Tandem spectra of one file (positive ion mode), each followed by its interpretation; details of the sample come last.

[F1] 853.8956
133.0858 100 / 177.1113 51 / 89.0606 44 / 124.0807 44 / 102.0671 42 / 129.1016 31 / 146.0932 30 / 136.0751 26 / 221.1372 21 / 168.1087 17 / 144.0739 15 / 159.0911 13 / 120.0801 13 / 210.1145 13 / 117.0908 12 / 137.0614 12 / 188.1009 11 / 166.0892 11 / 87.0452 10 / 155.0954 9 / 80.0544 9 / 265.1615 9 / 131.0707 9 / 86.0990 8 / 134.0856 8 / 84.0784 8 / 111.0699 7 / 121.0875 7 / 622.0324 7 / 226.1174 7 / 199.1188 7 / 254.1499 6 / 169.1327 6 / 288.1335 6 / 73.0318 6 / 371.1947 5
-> Low-mass fragments fit 169.1327 C9H17N2O+, 159.0911 C10H11N2+, 136.0751 C8H10NO+, 129.1016 C6H13N2O+, 120.0801 C8H10N+, 117.0908 C6H13O2+. No formula scored well. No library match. It comes off at 299 s.

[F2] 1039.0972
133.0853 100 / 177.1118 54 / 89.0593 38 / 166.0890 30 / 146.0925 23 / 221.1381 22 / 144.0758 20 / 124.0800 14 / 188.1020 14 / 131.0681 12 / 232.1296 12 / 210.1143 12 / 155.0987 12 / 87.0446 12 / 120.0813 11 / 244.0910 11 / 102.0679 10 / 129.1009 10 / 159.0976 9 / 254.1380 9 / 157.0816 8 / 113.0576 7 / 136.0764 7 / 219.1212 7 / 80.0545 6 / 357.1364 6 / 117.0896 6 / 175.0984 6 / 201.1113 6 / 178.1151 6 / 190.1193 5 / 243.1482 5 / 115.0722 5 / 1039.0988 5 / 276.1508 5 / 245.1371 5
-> Low-mass fragments fit 89.0593 C4H9O2+. No formula scored well. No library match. It comes off at 297 s.

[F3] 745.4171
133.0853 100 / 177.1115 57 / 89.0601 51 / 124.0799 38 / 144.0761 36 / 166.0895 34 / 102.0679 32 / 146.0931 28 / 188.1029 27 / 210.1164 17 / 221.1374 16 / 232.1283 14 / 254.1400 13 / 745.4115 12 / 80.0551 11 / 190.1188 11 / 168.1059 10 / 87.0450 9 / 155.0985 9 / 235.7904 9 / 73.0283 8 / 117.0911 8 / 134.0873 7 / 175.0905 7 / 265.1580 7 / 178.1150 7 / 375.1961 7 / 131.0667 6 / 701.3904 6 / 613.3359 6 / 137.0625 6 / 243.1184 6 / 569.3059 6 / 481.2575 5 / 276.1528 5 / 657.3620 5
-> Low-mass fragments fit 117.0911 C6H13O2+, 73.0283 C3H5O2+. No formula scored well. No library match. It comes off at 298 s.

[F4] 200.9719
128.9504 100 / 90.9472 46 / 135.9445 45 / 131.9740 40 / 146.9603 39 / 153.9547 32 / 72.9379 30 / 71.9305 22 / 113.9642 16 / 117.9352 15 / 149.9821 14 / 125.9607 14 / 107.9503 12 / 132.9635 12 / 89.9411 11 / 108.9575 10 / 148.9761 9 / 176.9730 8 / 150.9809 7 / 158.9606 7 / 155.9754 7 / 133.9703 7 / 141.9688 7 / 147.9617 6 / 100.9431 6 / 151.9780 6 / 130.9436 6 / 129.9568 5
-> Likely inorganic or metal-containing ion. Confidence 0.80. It comes off at 748 s.

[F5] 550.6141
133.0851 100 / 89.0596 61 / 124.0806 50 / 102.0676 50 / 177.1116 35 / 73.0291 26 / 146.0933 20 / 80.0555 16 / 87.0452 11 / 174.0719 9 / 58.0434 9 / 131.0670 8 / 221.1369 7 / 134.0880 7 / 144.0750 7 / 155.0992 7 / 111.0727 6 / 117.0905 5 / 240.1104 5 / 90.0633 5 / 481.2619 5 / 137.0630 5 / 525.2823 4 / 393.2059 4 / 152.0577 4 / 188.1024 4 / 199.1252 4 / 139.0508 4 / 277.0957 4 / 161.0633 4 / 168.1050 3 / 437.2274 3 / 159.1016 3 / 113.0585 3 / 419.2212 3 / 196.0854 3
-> Low-mass fragments fit 117.0905 C6H13O2+, 89.0596 C4H9O2+. No formula scored well. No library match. It comes off at 295 s.

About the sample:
Species: Homo sapiens
MS platform: impact
Clinical group: inflammatory bowel disease
Material: intestinal biopsy
Keywords: IBD, Biopsy, GNPS, metabolomics
MassIVE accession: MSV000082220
